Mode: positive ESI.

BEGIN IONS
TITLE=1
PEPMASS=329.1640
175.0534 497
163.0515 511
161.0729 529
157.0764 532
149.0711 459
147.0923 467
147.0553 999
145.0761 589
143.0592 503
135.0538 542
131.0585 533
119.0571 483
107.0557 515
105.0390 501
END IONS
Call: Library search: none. No confident formula. RT = 1.5 min

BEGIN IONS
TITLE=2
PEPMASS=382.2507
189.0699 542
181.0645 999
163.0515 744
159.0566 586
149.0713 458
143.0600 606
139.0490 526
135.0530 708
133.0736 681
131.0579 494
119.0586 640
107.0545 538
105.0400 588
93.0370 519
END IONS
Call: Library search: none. No confident formula. RT = 1.5 min

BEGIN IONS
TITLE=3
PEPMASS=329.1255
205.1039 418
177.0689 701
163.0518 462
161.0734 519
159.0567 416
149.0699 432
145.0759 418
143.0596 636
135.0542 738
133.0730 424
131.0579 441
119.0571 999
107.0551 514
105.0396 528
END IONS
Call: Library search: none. No confident formula. RT = 1.8 min

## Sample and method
Species: Sarcophyton glaucum
Acquired on: maXis
Sample metadata: extract: dichloromethane-methanol (1:1); material: soft coral tissue, dried; method: C18 reverse phase, ESI positive, maXis; latitude and longitude as deposited: 7.27 N, 134.53 E; genotype: clade D
Project: Sarcophyton coral samples from Palau
